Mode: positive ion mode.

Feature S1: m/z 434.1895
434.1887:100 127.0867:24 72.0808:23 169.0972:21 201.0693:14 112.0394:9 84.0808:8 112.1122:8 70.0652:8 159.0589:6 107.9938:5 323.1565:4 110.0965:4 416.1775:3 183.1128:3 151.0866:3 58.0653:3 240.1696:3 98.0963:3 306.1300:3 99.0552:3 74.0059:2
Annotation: Ion formula probably C17H32N5O4S2+. Observed at 2.0 min.
Peak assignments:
- m/z 58.0653 C3H8N+
- m/z 70.0652 C4H8N+
- m/z 72.0808 C4H10N+
- m/z 74.0059 C2H4NS+
- m/z 84.0808 C5H10N+
- m/z 98.0963 C6H12N+
- m/z 99.0552 C4H7N2O+
- m/z 107.9938 C2H6NS2+
- m/z 110.0965 C7H12N+
- m/z 112.0394 C5H6NO2+
- m/z 112.1122 C7H14N+
- m/z 127.0867 C6H11N2O+
- m/z 151.0866 C8H11N2O+
- m/z 159.0589 C6H11N2OS+
- m/z 169.0972 C8H13N2O2+
- m/z 183.1128 C9H15N2O2+
- m/z 240.1696 C12H22N3O2+
- m/z 416.1775 C17H30N5O3S2+ (H2O lost)
- m/z 434.1887 C17H32N5O4S2+ precursor

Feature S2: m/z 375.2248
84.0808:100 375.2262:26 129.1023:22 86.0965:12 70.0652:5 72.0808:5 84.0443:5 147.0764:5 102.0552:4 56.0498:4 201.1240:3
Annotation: Ion C16H31N4O6+, likely [M+H]+ of C16H30N4O6; structure open. Observed at 2.0 min.
Structure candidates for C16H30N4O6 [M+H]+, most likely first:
- 0.24 isoleucylaspartyllysine, CCC(C)C(N)C(=O)NC(CC(=O)O)C(=O)NC(CCCCN)C(=O)O
- 0.07 leucylaspartyllysine, CC(C)CC(N)C(=O)NC(CC(=O)O)C(=O)NC(CCCCN)C(=O)O
- 0.69 other
Peak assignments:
- m/z 70.0652 C4H8N+
- m/z 72.0808 C4H10N+
- m/z 84.0443 C4H6NO+
- m/z 84.0808 C5H10N+
- m/z 86.0965 C5H12N+
- m/z 129.1023 C6H13N2O+
- m/z 147.0764 C5H11N2O3+
- m/z 375.2262 C16H31N4O6+ precursor

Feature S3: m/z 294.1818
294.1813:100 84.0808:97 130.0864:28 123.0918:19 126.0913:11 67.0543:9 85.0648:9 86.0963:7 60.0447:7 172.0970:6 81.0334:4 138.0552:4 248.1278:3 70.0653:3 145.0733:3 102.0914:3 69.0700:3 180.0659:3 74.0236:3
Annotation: Ion formula probably C15H24N3O3+. Class: Carboxylic acids and derivatives. Observed at 2.1 min.
Structure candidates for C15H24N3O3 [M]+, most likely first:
- 0.14 CC(=O)NC(CCCC[n+]1ccc(N(C)C)cc1)C(=O)O (in silico)
- 0.86 other
Peak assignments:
- m/z 60.0447 C2H6NO+
- m/z 67.0543 C5H7+
- m/z 81.0334 C5H5O+
- m/z 84.0808 C5H10N+
- m/z 85.0648 C5H9O+
- m/z 86.0963 C5H12N+
- m/z 123.0918 C7H11N2+
- m/z 126.0913 C7H12NO+
- m/z 130.0864 C6H12NO2+
- m/z 138.0552 C7H8NO2+
- m/z 172.0970 C8H14NO3+
- m/z 294.1813 C15H24N3O3+ precursor

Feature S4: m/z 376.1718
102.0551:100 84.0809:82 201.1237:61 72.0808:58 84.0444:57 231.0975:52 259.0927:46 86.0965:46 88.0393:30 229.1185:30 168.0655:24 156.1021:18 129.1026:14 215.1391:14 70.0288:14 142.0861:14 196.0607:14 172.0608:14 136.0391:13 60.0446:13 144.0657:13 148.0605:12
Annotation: Tentatively Glu-Glu-Val, CC(C)C(NC(=O)C(CCC(=O)O)NC(=O)C(N)CCC(=O)O)C(=O)O or a related isomer (C15H25N3O8, [M+H]+). Observed at 2.1 min.
Peak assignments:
- m/z 60.0446 C2H6NO+
- m/z 70.0288 C3H4NO+
- m/z 72.0808 C4H10N+
- m/z 84.0444 C4H6NO+
- m/z 84.0809 C5H10N+
- m/z 86.0965 C5H12N+
- m/z 88.0393 C3H6NO2+
- m/z 102.0551 C4H8NO2+
- m/z 129.1026 C6H13N2O+
- m/z 136.0391 C7H6NO2+
- m/z 142.0861 C7H12NO2+
- m/z 144.0657 C6H10NO3+
- m/z 148.0605 C5H10NO4+
- m/z 156.1021 C8H14NO2+
- m/z 168.0655 C8H10NO3+
- m/z 172.0608 C7H10NO4+
- m/z 196.0607 C9H10NO4+
- m/z 201.1237 C9H17N2O3+
- m/z 215.1391 C10H19N2O3+
- m/z 229.1185 C10H17N2O4+
- m/z 231.0975 C9H15N2O5+
- m/z 259.0927 C10H15N2O6+

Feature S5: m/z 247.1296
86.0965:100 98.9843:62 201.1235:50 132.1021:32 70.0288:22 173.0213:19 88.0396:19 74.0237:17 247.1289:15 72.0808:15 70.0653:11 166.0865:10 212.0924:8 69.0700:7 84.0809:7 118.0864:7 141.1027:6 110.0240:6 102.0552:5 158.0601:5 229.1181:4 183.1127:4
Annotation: Ion C10H19N2O5+, likely [M+H]+ of C10H18N2O5; structure open. A better scan would help confirm this. Observed at 2.1 min.
Structure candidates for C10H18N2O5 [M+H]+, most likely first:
- 0.38 beta-Aspartylleucine, CC(C)CC(NC(=O)CC(N)C(=O)O)C(=O)O
- 0.03 Asp-Ile, CCC(C)C(NC(=O)C(N)CC(=O)O)C(=O)O
- 0.59 other
Peak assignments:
- m/z 69.0700 C5H9+
- m/z 70.0288 C3H4NO+
- m/z 70.0653 C4H8N+
- m/z 72.0808 C4H10N+
- m/z 74.0237 C2H4NO2+
- m/z 84.0809 C5H10N+
- m/z 86.0965 C5H12N+
- m/z 88.0396 C3H6NO2+
- m/z 102.0552 C4H8NO2+
- m/z 110.0240 C5H4NO2+
- m/z 118.0864 C5H12NO2+
- m/z 132.1021 C6H14NO2+
- m/z 141.1027 C7H13N2O+
- m/z 158.0601 C10H8NO+ (H11NO4 lost)
- m/z 166.0865 C9H12NO2+ (CH7NO3 lost)
- m/z 183.1127 C9H15N2O2+ (CH2O2 + H2O lost)
- m/z 201.1235 C9H17N2O3+ (CH2O2 lost)
- m/z 212.0924 C10H14NO4+ (H2O + NH3 lost)
- m/z 229.1181 C10H17N2O4+ (H2O lost)
- m/z 247.1289 C10H19N2O5+ precursor

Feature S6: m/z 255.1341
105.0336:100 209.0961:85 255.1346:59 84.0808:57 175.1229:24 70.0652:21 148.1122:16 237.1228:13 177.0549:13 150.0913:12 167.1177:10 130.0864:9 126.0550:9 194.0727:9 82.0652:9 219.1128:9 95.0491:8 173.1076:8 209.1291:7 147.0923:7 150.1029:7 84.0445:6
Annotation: Ion C12H19N2O4+, likely [M+H]+ of C12H18N2O4; structure open. Observed at 2.2 min.
Peak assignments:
- m/z 70.0652 C4H8N+
- m/z 82.0652 C5H8N+
- m/z 84.0445 C4H6NO+
- m/z 84.0808 C5H10N+
- m/z 95.0491 C6H7O+
- m/z 105.0336 C7H5O+
- m/z 126.0550 C6H8NO2+
- m/z 130.0864 C6H12NO2+
- m/z 147.0923 C9H11N2+
- m/z 148.1122 C10H14N+
- m/z 150.0913 C9H12NO+
- m/z 167.1177 C9H15N2O+ (C3H4O3 lost)
- m/z 173.1076 C11H13N2+ (CH6O4 lost)
- m/z 175.1229 C11H15N2+ (CH4O4 lost)
- m/z 177.0549 C10H9O3+ (C2H10N2O lost)
- m/z 209.1291 C11H17N2O2+ (CH2O2 lost)
- m/z 219.1128 C12H15N2O2+ (2 H2O lost)
- m/z 237.1228 C12H17N2O3+ (H2O lost)
- m/z 255.1346 C12H19N2O4+ precursor

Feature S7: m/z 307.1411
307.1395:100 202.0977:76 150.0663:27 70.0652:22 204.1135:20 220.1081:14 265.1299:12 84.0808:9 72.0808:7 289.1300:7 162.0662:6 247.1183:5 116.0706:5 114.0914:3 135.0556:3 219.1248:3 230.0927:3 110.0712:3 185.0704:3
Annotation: Precursor loses C2H2O to 265.1299. Fragments with one fitting formula: 116.0706 C5H10NO2+, 84.0808 C5H10N+, 72.0808 C4H10N+, 70.0652 C4H8N+. Formula candidates: C14H19N4O4+ (score 0.49, explains 100%). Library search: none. Observed at 2.2 min.

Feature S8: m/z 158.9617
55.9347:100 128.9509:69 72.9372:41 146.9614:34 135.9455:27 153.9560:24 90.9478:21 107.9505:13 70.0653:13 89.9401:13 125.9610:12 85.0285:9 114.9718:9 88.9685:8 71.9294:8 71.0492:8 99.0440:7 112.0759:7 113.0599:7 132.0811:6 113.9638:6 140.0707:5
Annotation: Reads as inorganic or metal-containing ion. Observed at 2.3 min.

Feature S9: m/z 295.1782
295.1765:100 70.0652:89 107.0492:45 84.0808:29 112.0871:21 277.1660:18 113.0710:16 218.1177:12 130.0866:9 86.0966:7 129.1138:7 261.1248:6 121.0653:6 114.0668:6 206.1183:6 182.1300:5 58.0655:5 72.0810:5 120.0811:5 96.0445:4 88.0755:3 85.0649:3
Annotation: Precursor loses H2O to 277.1660. Formula candidates: C14H23N4O3+ (score 0.79, explains 96%). If right, neutral C14H22N4O3, [M+H]+. Under C14H23N4O3+: main product ions: 277.1660 C14H21N4O2+, 218.1177 C13H16NO2+, 206.1183 C12H16NO2+, 182.1300 C9H16N3O+, 130.0866 C6H12NO2+, 129.1138 C5H13N4+, 121.0653 C8H9O+, 120.0811 C8H10N+, 114.0668 C4H8N3O+, 113.0710 C5H9N2O+, 112.0871 C5H10N3+, 107.0492 C7H7O+, 96.0445 C5H6NO+, 86.0966 C5H12N+, 84.0808 C5H10N+, 72.0810 C4H10N+, 70.0652 C4H8N+, 58.0655 C3H8N+. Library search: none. Observed at 2.3 min.

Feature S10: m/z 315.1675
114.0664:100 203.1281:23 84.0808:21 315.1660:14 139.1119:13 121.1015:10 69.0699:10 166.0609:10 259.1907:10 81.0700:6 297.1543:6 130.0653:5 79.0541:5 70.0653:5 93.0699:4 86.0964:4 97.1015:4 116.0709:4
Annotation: Fragments with one fitting formula: 84.0808 C5H10N+, 69.0699 C5H9+. Formula candidates: C13H23N4O5+ (score 0.30, explains 95%); C18H23N2O3+ (score 0.12, explains 91%). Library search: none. Observed at 2.4 min.

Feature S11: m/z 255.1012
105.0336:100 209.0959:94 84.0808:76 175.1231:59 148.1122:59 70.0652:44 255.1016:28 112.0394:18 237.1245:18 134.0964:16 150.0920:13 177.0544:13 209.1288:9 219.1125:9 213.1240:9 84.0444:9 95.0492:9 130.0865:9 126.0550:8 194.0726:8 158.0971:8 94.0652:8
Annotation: Precursor loses CH2O2 to 209.0959, C6H6 to 177.0544. Fragments with one fitting formula: 84.0808 C5H10N+, 70.0652 C4H8N+. Formula: undetermined. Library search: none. Observed at 2.4 min.

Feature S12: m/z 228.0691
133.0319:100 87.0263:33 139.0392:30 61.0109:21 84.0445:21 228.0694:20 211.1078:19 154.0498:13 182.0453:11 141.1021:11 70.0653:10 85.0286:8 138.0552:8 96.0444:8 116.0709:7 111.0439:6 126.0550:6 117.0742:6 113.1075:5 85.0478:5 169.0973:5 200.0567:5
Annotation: Ion formula probably C10H14NO3S+. Observed at 2.4 min.
Structure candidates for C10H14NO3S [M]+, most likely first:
- 0.21 CSCCC(C(=O)O)[n+]1cccc(O)c1 (in silico)
- 0.79 other
Peak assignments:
- m/z 61.0109 C2H5S+
- m/z 70.0653 C4H8N+
- m/z 84.0445 C4H6NO+
- m/z 85.0286 C4H5O2+
- m/z 87.0263 C4H7S+
- m/z 96.0444 C5H6NO+
- m/z 111.0439 C6H7O2+
- m/z 116.0709 C5H10NO2+
- m/z 126.0550 C6H8NO2+
- m/z 133.0319 C5H9O2S+ (C5H5NO lost)
- m/z 138.0552 C7H8NO2+ (C3H6OS lost)
- m/z 139.0392 C7H7O3+ (C3H7NS lost)
- m/z 154.0498 C7H8NO3+ (C3H6S lost)
- m/z 228.0694 C10H14NO3S+ precursor

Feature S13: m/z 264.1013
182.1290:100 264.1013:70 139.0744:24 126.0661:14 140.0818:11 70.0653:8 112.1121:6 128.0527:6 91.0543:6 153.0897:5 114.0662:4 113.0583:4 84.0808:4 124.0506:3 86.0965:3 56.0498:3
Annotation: Fragments with one fitting formula: 112.1121 C7H14N+, 70.0653 C4H8N+. Formula candidates: C9H18N3O4S+ (score 0.12, explains 97%). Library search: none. Observed at 2.4 min.

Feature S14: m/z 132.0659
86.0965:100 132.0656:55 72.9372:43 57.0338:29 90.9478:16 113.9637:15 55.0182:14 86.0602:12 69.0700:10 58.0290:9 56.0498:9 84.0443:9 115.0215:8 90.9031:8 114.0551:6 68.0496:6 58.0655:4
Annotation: Ion C5H10NO3+, likely [M+H]+ of C5H9NO3; structure open. Some main peaks are unassigned, so the spectrum may be mixed. Observed at 2.4 min.

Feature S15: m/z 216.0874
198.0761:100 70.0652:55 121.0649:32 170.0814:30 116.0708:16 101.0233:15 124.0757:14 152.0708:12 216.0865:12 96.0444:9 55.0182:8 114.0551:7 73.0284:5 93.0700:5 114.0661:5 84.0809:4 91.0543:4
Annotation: Likely Succinyl-L-proline, O=C(O)CCC(=O)N1CCCC1C(=O)O (C9H13NO5, [M+H]+). Class: Carboxylic acids and derivatives. Observed at 2.5 min.
Structure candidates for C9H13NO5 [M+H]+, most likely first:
- 0.76 Succinyl-L-proline, O=C(O)CCC(=O)N1CCCC1C(=O)O
- 0.24 other
Peak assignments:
- m/z 55.0182 C3H3O+
- m/z 70.0652 C4H8N+ pyrrolinium (proline/pyrrolidine immonium)
- m/z 73.0284 C3H5O2+
- m/z 84.0809 C5H10N+
- m/z 91.0543 C7H7+
- m/z 93.0700 C7H9+
- m/z 96.0444 C5H6NO+
- m/z 101.0233 C4H5O3+ (*C(=O)CCC(=O)O)
- m/z 114.0551 C5H8NO2+ (*N1CCCC1C(=O)O)
- m/z 116.0708 C5H10NO2+ (*N1CCCC1C(=O)O)
- m/z 121.0649 C8H9O+ (CH5NO4 lost)
- m/z 124.0757 C7H10NO+ (C2H4O4 lost)
- m/z 152.0708 C8H10NO2+ (CH2O2 + H2O lost)
- m/z 170.0814 C8H12NO3+ (CH2O2 lost)
- m/z 198.0761 C9H12NO4+ (H2O lost)
- m/z 216.0865 C9H14NO5+ precursor

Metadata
Organism: Mus musculus
Instrument: Q Exactive
Material: feces
Strain: C57BL/6J
Method: Q Exactive
Study: Hyperglycemic Gut Antibiotic Resilience
MassIVE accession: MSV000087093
